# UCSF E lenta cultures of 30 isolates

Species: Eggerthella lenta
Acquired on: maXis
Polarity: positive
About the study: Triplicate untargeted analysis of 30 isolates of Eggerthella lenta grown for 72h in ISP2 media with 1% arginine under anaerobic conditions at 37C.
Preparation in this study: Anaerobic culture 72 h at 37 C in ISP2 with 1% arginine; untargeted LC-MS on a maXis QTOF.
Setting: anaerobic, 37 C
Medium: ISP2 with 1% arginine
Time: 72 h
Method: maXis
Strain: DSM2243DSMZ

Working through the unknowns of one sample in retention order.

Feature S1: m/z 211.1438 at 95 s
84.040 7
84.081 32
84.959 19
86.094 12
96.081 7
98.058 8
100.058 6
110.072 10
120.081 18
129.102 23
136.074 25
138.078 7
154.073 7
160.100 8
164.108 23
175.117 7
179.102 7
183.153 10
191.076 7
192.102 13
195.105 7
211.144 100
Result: Best ion formula, uncertain: C11H19N2O2+.

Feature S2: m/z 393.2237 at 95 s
84.043 20
84.082 48
86.096 27 C5H12N+
95.061 16 C5H7N2+
102.058 23
110.073 46
120.081 18 C8H10N+
129.103 24 C6H13N2O+
136.082 18
147.077 27 C5H11N2O3+
150.090 22
156.078 19
210.115 22 C14H14N2+•
231.172 20
263.173 16
275.164 17
296.117 18
309.183 100 C16H25N2O4+
310.184 23
339.195 28
357.206 64
375.215 51 C17H31N2O7+
Result: Best ion formula, uncertain: C17H33N2O8+. A better scan would help confirm this.

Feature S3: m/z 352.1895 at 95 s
84.080 67 C5H10N+
85.082 17
86.097 50 C5H12N+
110.071 29 C5H8N3+
116.072 12
120.080 100 C8H10N+
127.085 17
129.102 47 C6H13N2O+
136.075 17
199.101 12
209.131 14
219.150 53 C13H19N2O+
227.110 12
234.132 12
245.137 12
247.136 12
249.161 19 C14H21N2O2+
272.160 15 C12H22N3O4+
298.170 16
305.748 13
328.174 13
343.168 16
Result: C17H26N3O5+; most likely C17H25N3O5 as [M+H]+. No structure assigned. A better scan would help confirm this.
Structure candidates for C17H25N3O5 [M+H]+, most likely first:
- Phe-Val-Ser, CC(C)C(NC(=O)C(N)Cc1ccccc1)C(=O)NC(CO)C(=O)O: 21%
- Phe-Ser-Val, CC(C)C(NC(=O)C(CO)NC(=O)C(N)Cc1ccccc1)C(=O)O: 11%
- Val-Phe-Ser, CC(C)C(N)C(=O)NC(Cc1ccccc1)C(=O)NC(CO)C(=O)O: 4%
- none of these: 64%

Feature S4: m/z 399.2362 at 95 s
84.044 3 C4H6NO+
84.081 3 C5H10N+
86.098 11 C5H12N+
102.054 2
112.088 2
113.072 2
115.086 2
116.071 5 C5H10NO2+
129.066 4 C5H9N2O2+
129.103 3 C6H13N2O+
136.077 2
156.080 2
158.094 5
169.135 3 C9H17N2O+
173.126 3
175.121 6
188.070 2
197.129 11 C10H17N2O2+
288.117 1 C9H16N6O5+•
315.136 2
382.202 2
399.236 100 C17H31N6O5+ (precursor)
Result: Tentatively Pyroglutamylisoleucylarginine, CCC(C)C(NC(=O)C1CCC(=O)N1)C(=O)NC(CCCN=C(N)N)C(=O)O or a related isomer (C17H30N6O5, [M+H]+).
Structure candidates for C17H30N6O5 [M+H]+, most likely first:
- Pyroglutamylisoleucylarginine, CCC(C)C(NC(=O)C1CCC(=O)N1)C(=O)NC(CCCN=C(N)N)C(=O)O: 19%
- CC(C)CC(NC(=O)C1CCC(=O)N1)C(=O)NC(CCCN=C(N)N)C(=O)O: 5%
- none of these: 76%

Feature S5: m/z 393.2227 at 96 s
84.082 20 C5H10N+
86.096 40 C5H12N+
88.039 22 C3H6NO2+
110.071 19
129.105 25
130.065 18 C9H8N+
133.059 18
150.090 16
154.091 14
164.107 19 C10H14NO+
166.063 16 C9H10O3+•
216.123 77 C10H18NO4+
231.173 17
233.128 15
309.183 100 C16H25N2O4+
310.181 16
339.198 29
357.201 94 C17H29N2O6+
358.207 18
373.204 14
375.210 49
393.224 26 C17H33N2O8+ (precursor)
Result: Best ion formula, uncertain: C17H33N2O8+. A better scan would help confirm this.

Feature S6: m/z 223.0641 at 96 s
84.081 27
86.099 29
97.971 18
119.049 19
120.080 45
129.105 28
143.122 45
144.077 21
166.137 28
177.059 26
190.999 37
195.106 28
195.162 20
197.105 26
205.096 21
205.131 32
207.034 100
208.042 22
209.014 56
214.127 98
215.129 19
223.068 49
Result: Precursor loses CH2O2 to 177.059. Low-mass fragments fit 84.081 C5H10N+. Commonly read as 84.081 (lysine or pipecolate immonium), though other structures fit. No confident formula. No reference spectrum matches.

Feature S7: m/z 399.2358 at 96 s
84.044 4 C4H6NO+
84.081 2 C5H10N+
86.096 11 C5H12N+
110.069 2
115.089 2
116.070 4 C5H10NO2+
129.067 3 C5H9N2O2+
129.104 3
130.096 1
136.075 1 C6H8N4+•
141.104 1
158.091 7
175.120 8 C6H15N4O2+
188.071 1 C11H10NO2+
197.129 8 C10H17N2O2+
240.135 1 C11H18N3O3+
247.104 1 C8H15N4O5+
272.139 1 C15H18N3O2+
364.690 1
382.201 2
397.199 1
399.237 100
Result: Likely Pyroglutamylisoleucylarginine, CCC(C)C(NC(=O)C1CCC(=O)N1)C(=O)NC(CCCN=C(N)N)C(=O)O or a close isomer (C17H30N6O5, [M+H]+). Class: Polypeptides.
Structure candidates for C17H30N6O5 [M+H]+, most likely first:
- CC(C)CC(NC(=O)C1CCC(=O)N1)C(=O)NC(CCCN=C(N)N)C(=O)O: 13%
- Pyroglutamylisoleucylarginine, CCC(C)C(NC(=O)C1CCC(=O)N1)C(=O)NC(CCCN=C(N)N)C(=O)O: 8%
- none of these: 79%

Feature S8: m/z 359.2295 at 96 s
75.054 8
84.080 70
86.096 100 C5H12N+
88.039 15 C3H6NO2+
110.071 22 C5H8N3+
114.093 9
120.079 9
127.090 8
129.103 50 C6H13N2O+
130.063 27
132.083 13
133.061 23 C4H9N2O3+
137.070 10
147.111 12
159.093 12 C10H11N2+
199.180 63 C11H23N2O+
213.160 22 C11H21N2O2+
214.131 8
227.176 30 C12H23N2O2+
230.113 12 C9H16N3O4+
341.201 8
357.230 13
Result: Best ion formula, uncertain: C16H31N4O5+.
Structure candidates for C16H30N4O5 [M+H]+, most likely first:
- Ile-Ile-Asn, CCC(C)C(N)C(=O)NC(C(=O)NC(CC(N)=O)C(=O)O)C(C)CC: 15%
- Ile-Leu-Asn, CCC(C)C(N)C(=O)NC(CC(C)C)C(=O)NC(CC(N)=O)C(=O)O: 13%
- Leu-Ile-Asn, CCC(C)C(NC(=O)C(N)CC(C)C)C(=O)NC(CC(N)=O)C(=O)O: 7%
- Leu-Leu-Asn, CC(C)CC(N)C(=O)NC(CC(C)C)C(=O)NC(CC(N)=O)C(=O)O: 5%
- none of these: 60%

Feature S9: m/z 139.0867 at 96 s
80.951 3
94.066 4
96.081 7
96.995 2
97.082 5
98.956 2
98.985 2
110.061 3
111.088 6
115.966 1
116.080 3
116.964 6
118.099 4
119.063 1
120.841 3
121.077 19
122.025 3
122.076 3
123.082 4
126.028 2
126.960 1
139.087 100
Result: Ion formula C7H11N2O+; adduct and structure open.

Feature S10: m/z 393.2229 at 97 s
84.081 22 C5H10N+
86.096 45 C5H12N+
110.070 15
120.081 15 C8H10N+
129.102 31 C6H13N2O+
130.050 15 C5H8NO3+
149.046 12
150.090 18
158.084 15 C10H10N2+•
164.104 14
198.109 14
213.125 12 C10H17N2O3+
216.125 25 C13H16N2O+•
231.168 12
280.126 12
309.183 100 C16H25N2O4+
339.187 21
357.203 42 C17H29N2O6+
358.206 18
361.182 13
375.217 43
391.197 15
Result: Best ion formula, uncertain: C17H33N2O8+. A better scan would help confirm this.

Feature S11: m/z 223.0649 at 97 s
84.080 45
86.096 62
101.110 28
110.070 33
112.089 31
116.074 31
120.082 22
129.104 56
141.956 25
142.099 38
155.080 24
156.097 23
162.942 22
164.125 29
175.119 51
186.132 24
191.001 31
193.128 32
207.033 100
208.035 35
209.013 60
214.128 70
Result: Low-mass fragments fit 120.082 C8H10N+. Commonly read as 120.082 (phenylalanine immonium), though other structures fit. No confident formula. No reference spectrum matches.

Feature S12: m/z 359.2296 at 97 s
84.044 11 C4H6NO+
84.081 40 C5H10N+
86.096 100 C5H12N+
110.072 29 C5H8N3+
129.102 58 C6H13N2O+
130.065 18 C9H8N+
133.061 40 C4H9N2O3+
136.074 15 C6H8N4+•
147.113 17 C6H15N2O2+
168.079 12 C9H12O3+•
187.073 10
197.134 9
199.181 82 C11H23N2O+
200.180 11
206.089 10
225.095 10
227.178 45
231.120 10
246.151 16
278.715 15
330.183 13
357.217 23
Result: Best ion formula, uncertain: C16H31N4O5+.
Structure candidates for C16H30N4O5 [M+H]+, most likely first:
- Ile-Leu-Asn, CCC(C)C(N)C(=O)NC(CC(C)C)C(=O)NC(CC(N)=O)C(=O)O: 14%
- Leu-Ile-Asn, CCC(C)C(NC(=O)C(N)CC(C)C)C(=O)NC(CC(N)=O)C(=O)O: 9%
- Ile-Ile-Asn, CCC(C)C(N)C(=O)NC(C(=O)NC(CC(N)=O)C(=O)O)C(C)CC: 9%
- none of these: 68%

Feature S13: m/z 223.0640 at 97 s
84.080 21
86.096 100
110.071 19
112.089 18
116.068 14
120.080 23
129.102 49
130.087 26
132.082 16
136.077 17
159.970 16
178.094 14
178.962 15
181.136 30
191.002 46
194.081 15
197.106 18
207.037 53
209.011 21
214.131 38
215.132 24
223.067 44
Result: Low-mass fragments fit 132.082 C9H10N+, 110.071 C5H8N3+, 84.080 C5H10N+. Commonly read as 110.071 (histidine immonium), 84.080 (lysine or pipecolate immonium), though other structures fit. No confident formula. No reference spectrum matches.

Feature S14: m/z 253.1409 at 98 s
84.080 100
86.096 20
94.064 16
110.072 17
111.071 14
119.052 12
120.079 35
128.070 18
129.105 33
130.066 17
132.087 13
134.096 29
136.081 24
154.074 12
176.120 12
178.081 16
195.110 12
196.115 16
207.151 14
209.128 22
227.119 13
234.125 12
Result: Low-mass fragments fit 86.096 C5H12N+, 84.080 C5H10N+. Commonly read as 86.096 (leucine or isoleucine immonium), 84.080 (lysine or pipecolate immonium), though other structures fit. No confident formula. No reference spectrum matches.

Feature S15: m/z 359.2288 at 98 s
84.044 14 C4H6NO+
84.080 36 C5H10N+
86.096 87 C5H12N+
87.055 9 C3H7N2O+
102.056 19 C4H8NO2+
110.073 12
116.070 9 C5H10NO2+
120.085 9
129.103 27 C6H13N2O+
130.067 16
133.061 43 C4H9N2O3+
136.065 10
199.182 100
226.117 16
227.174 43 C12H23N2O2+
244.118 13 C11H18NO5+
246.149 11 C15H20NO2+
247.145 9 C14H19N2O2+
327.161 12
328.176 9
357.226 18
359.225 14
Result: Best ion formula, uncertain: C16H31N4O5+.
Structure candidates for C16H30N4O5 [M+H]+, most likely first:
- Ile-Leu-Asn, CCC(C)C(N)C(=O)NC(CC(C)C)C(=O)NC(CC(N)=O)C(=O)O: 14%
- Ile-Ile-Asn, CCC(C)C(N)C(=O)NC(C(=O)NC(CC(N)=O)C(=O)O)C(C)CC: 11%
- Leu-Ile-Asn, CCC(C)C(NC(=O)C(N)CC(C)C)C(=O)NC(CC(N)=O)C(=O)O: 9%
- Leu-Leu-Asn, CC(C)CC(N)C(=O)NC(CC(C)C)C(=O)NC(CC(N)=O)C(=O)O: 4%
- none of these: 62%

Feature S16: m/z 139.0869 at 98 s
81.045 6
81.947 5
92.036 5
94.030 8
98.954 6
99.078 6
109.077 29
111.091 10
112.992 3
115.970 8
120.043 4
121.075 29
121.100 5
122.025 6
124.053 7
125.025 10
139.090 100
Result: Precursor loses CO to 111.091, CH2O to 109.077, C2H7N to 94.030. Low-mass fragments fit 111.091 C6H11N2+, 109.077 C6H9N2+, 94.030 C5H4NO+, 81.045 C4H5N2+. No confident formula. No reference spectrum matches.

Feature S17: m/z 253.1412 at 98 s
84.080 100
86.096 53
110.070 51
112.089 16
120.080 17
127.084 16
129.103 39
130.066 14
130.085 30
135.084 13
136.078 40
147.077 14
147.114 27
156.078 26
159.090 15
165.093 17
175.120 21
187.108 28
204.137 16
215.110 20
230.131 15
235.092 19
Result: Low-mass fragments fit 147.077 C5H11N2O3+, 120.080 C8H10N+, 86.096 C5H12N+. Commonly read as 120.080 (phenylalanine immonium), 86.096 (leucine or isoleucine immonium), though other structures fit. No confident formula. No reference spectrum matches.

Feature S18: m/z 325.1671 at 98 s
84.080 100 C5H10N+
85.028 21 C4H5O2+
86.097 55 C5H12N+
88.039 18 C3H6NO2+
110.070 26 C5H8N3+
112.085 18
114.053 17
116.073 20
120.080 50 C8H10N+
129.102 79 C6H13N2O+
130.095 24
144.078 16 C5H10N3O2+
145.054 17
155.115 16
159.091 16
167.089 20
195.076 25
199.105 16
207.114 17 C11H15N2O2+
311.151 20 C17H19N4O2+
323.175 15
325.172 21
Result: [M+H]+ of C18H20N4O2; best candidate, uncertain: Nitracrine, CN(C)CCCNc1c2ccccc2nc2cccc([N+](=O)[O-])c12.
Structure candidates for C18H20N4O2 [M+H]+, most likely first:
- Nitracrine, CN(C)CCCNc1c2ccccc2nc2cccc([N+](=O)[O-])c12: 57%
- none of these: 43%

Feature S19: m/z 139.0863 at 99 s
80.048 3
80.946 3
94.029 3 C5H4NO+
96.065 5
100.000 3
101.941 3
108.065 2
109.014 3
109.076 11 C6H9N2+
110.068 4
111.085 3
112.075 3 C6H10NO+
113.959 2
114.093 3
119.020 4
120.046 3
121.075 32 C7H9N2+
122.025 6
123.077 2
124.007 2
126.043 3
139.087 100 C7H11N2O+ (precursor)
Result: C7H11N2O+; most likely C7H10N2O as [M+H]+. No structure assigned. A better scan would help confirm this.
Structure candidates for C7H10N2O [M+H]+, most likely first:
- 2-(3-methylpyrazin-2-yl)ethanol, Cc1nccnc1CCO: 27%
- 2-(6-methylpyrazin-2-yl)ethanol, Cc1cncc(CCO)n1: 19%
- 2-(5-methylpyrazin-2-yl)ethanol, Cc1cnc(CCO)cn1: 4%
- 3-(2-methyl-1H-imidazol-5-yl)prop-2-en-1-ol, Cc1ncc(C=CCO)[nH]1: 3%
- none of these: 47%

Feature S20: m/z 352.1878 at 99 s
84.044 31 C4H6NO+
84.081 56 C5H10N+
86.096 49 C5H12N+
110.072 18 C5H8N3+
112.086 12
115.087 13 C5H11N2O+
120.080 100 C8H10N+
121.086 23
129.107 32
130.102 13
136.073 43
139.082 14
159.108 13
164.120 12 C11H16O+•
197.104 13 C10H15NO3+•
197.126 14
219.150 66 C13H19N2O+
247.144 28 C14H19N2O2+
249.158 16
253.120 12 C12H17N2O4+
334.175 15 C17H24N3O4+
352.185 18 C17H26N3O5+ (precursor)
Result: Best ion formula, uncertain: C17H26N3O5+.
Structure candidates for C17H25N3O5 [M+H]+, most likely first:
- Phe-Ser-Val, CC(C)C(NC(=O)C(CO)NC(=O)C(N)Cc1ccccc1)C(=O)O: 7%
- Phe-Val-Ser, CC(C)C(NC(=O)C(N)Cc1ccccc1)C(=O)NC(CO)C(=O)O: 6%
- Val-Phe-Ser, CC(C)C(N)C(=O)NC(Cc1ccccc1)C(=O)NC(CO)C(=O)O: 5%
- none of these: 82%

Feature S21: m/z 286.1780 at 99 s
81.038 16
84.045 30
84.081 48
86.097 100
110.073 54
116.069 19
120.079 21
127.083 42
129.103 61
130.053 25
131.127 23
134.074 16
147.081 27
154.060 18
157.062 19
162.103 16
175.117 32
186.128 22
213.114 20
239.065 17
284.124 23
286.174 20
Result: Best ion formula, uncertain: C13H24N3O4+. A better scan would help confirm this.

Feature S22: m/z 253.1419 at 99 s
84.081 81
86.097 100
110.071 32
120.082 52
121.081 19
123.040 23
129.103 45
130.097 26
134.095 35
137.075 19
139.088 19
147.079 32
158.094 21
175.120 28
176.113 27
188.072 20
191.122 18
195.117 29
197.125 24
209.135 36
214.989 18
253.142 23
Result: Low-mass fragments fit 130.097 C5H12N3O+, 120.082 C8H10N+, 110.071 C5H8N3+, 86.097 C5H12N+, 84.081 C5H10N+. Commonly read as 120.082 (phenylalanine immonium), 110.071 (histidine immonium), 86.097 (leucine or isoleucine immonium), though other structures fit. No confident formula. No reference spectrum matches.
